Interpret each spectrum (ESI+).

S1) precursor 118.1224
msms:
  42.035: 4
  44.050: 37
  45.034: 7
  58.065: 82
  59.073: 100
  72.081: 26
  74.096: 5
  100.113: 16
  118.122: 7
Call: Likely N,N-Diethylethanolamine, CCN(CC)CCO (C6H15NO, [M+H]+).
Peaks: 118.122 C6H16NO+ (precursor) | 100.113 C6H14N+ loss of H2O | 74.096 C4H12N+ loss of C2H4O | 72.081 C4H10N+ loss of C2H6O | 58.065 C3H8N+ loss of C3H8O | 45.034 C2H5O+ loss of C4H11N | 44.050 C2H6N+ loss of C4H10O
Candidates for C6H15NO [M+H]+, with the chance of each: N,N-Diethylethanolamine, CCN(CC)CCO: 80% | other: 20%

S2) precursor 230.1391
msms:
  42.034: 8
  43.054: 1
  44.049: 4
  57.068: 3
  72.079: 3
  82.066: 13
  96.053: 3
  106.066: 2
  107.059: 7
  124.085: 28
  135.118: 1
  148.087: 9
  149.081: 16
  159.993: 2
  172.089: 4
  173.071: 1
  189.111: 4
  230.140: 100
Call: Best ion formula, uncertain: C12H16N5+. The call may need more than this one scan.
Peaks: 230.140 C12H16N5+ (precursor) | 149.081 C7H9N4+ loss of C5H7N | 148.087 C8H10N3+ loss of C4H6N2 | 107.059 C6H7N2+ | 82.066 C5H8N+ | 44.049 C2H6N+ | 43.054 C3H7+ | 42.034 C2H4N+

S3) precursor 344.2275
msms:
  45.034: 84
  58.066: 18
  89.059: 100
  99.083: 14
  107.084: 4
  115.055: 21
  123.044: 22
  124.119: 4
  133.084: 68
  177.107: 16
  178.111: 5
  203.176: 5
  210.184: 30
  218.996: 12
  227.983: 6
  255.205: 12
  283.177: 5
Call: Low-mass fragments fit 89.059 C4H9O2+, 45.034 C2H5O+. Possible markers: 89.059 (polyethylene glycol unit).

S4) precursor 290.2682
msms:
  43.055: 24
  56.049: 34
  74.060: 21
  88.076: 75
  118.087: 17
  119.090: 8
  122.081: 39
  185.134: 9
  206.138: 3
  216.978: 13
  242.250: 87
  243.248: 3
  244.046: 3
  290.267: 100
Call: Composition C16H36NO3+; not identified further. This scan alone may not settle the call.
Peaks: 290.267 C16H36NO3+ (precursor) | 122.081 C4H12NO3+ | 88.076 C4H10NO+ | 74.060 C3H8NO+ | 56.049 C3H6N+ | 43.055 C3H7+

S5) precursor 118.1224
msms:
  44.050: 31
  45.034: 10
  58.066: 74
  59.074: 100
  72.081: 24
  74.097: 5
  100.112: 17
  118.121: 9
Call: Likely N,N-Diethylethanolamine, CCN(CC)CCO (C6H15NO, [M+H]+).
Peaks: 100.112 C6H14N+ loss of H2O | 74.097 C4H12N+ loss of C2H4O | 72.081 C4H10N+ loss of C2H6O | 58.066 C3H8N+ loss of C3H8O | 45.034 C2H5O+ loss of C4H11N | 44.050 C2H6N+ loss of C4H10O
Candidates for C6H15NO [M+H]+, with the chance of each: N,N-Diethylethanolamine, CCN(CC)CCO: 80% | other: 20%

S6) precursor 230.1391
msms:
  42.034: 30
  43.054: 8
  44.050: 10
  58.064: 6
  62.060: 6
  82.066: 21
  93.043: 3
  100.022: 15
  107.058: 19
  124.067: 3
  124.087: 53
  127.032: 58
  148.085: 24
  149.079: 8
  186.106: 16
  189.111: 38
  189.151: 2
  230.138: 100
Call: Best ion formula, uncertain: C12H16N5+. The call may need more than this one scan.

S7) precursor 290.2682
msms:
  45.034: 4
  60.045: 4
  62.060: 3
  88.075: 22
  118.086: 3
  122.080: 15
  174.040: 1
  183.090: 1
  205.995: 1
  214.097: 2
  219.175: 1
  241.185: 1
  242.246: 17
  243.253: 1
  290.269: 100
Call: Best ion formula, uncertain: C16H36NO3+.
Peaks: 290.269 C16H36NO3+ (precursor) | 242.246 C15H32NO+ loss of CH4O2 | 122.080 C4H12NO3+ | 118.086 C5H12NO2+ | 88.075 C4H10NO+ | 62.060 C2H8NO+ | 60.045 C2H6NO+ | 45.034 C2H5O+
Candidates for C16H36NO3 [M]+, with the chance of each: dodecyl-hydroxy-bis(2-hydroxyethyl)azanium, CCCCCCCCCCCC[N+](O)(CCO)CCO: 43% | other: 57%

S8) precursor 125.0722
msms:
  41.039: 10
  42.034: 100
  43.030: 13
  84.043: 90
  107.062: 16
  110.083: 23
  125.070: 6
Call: Mass differences fit H2O to 107.062. Low-mass fragments fit 42.034 C2H4N+, 41.039 C3H5+.

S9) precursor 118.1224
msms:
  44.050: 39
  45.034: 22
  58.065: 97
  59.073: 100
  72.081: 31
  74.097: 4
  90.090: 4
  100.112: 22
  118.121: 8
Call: Likely N,N-Diethylethanolamine, CCN(CC)CCO (C6H15NO, [M+H]+).
Peaks: 100.112 C6H14N+ loss of H2O | 74.097 C4H12N+ loss of C2H4O | 72.081 C4H10N+ loss of C2H6O | 58.065 C3H8N+ loss of C3H8O | 45.034 C2H5O+ loss of C4H11N | 44.050 C2H6N+ loss of C4H10O
Candidates for C6H15NO [M+H]+, with the chance of each: N,N-Diethylethanolamine, CCN(CC)CCO: 80% | other: 20%

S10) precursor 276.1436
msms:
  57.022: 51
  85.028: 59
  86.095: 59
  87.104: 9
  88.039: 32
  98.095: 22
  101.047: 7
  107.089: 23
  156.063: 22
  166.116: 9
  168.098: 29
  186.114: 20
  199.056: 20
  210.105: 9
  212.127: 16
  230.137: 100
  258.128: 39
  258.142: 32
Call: Ion C12H22NO6+, likely [M+H]+ of C12H21NO6; structure open.
Peaks: 230.137 C11H20NO4+ loss of CH2O2 | 212.127 C11H18NO3+ loss of CH2O2 + H2O | 88.039 C3H6NO2+ | 86.095 C5H12N+ | 85.028 C4H5O2+

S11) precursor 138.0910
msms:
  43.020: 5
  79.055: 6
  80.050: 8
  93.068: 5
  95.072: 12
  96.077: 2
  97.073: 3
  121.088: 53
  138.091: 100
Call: Best ion formula, uncertain: C8H12NO+. The call may need more than this one scan.
Peaks: 138.091 C8H12NO+ (precursor) | 121.088 C8H11N+• | 80.050 C5H6N+ loss of C3H6O
Candidates for C8H12NO [M]+, with the chance of each: 1-hydroxy-2,4,6-trimethylpyridin-1-ium, Cc1cc(C)[n+](O)c(C)c1: 11% | 1-hydroxy-2,3,4-trimethylpyridin-1-ium, Cc1cc[n+](O)c(C)c1C: 7% | 1-hydroxy-2,4,5-trimethylpyridin-1-ium, Cc1cc(C)[n+](O)cc1C: 7% | 1-hydroxy-2,3,6-trimethylpyridin-1-ium, Cc1ccc(C)[n+](O)c1C: 6% | other: 69%

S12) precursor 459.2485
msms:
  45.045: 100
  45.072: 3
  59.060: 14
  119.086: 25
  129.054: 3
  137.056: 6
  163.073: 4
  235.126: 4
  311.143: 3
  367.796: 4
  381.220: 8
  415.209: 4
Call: Low-mass fragments fit 119.086 C9H11+, 59.060 C2H7N2+.

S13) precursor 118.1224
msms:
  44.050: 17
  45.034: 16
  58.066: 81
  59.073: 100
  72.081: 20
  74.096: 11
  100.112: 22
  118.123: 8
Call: Likely N,N-Diethylethanolamine, CCN(CC)CCO (C6H15NO, [M+H]+).
Peaks: 118.123 C6H16NO+ (precursor) | 100.112 C6H14N+ loss of H2O | 74.096 C4H12N+ loss of C2H4O | 72.081 C4H10N+ loss of C2H6O | 58.066 C3H8N+ loss of C3H8O | 45.034 C2H5O+ loss of C4H11N | 44.050 C2H6N+ loss of C4H10O
Candidates for C6H15NO [M+H]+, with the chance of each: N,N-Diethylethanolamine, CCN(CC)CCO: 80% | other: 20%

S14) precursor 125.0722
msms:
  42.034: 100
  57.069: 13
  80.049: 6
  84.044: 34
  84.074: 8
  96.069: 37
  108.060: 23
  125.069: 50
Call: Low-mass fragments fit 84.044 C4H6NO+, 42.034 C2H4N+. Possible markers: 84.044 (glutamate or glutamine fragment).

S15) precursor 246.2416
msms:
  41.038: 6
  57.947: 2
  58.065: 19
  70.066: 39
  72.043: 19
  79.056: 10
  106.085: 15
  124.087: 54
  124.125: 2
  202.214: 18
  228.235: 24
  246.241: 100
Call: Best ion formula, uncertain: C14H32NO2+.

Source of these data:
Source: Homo sapiens
Instrument: 6545 Q-TOF LC/MS
Study design: The study tests how chromatographic conditions affect compound identification in untargeted metabolomics of human samples. HILIC and reversed-phase LC were compared while varying injection volume, sample dilution, gradient length and iterative acquisition.
Dataset: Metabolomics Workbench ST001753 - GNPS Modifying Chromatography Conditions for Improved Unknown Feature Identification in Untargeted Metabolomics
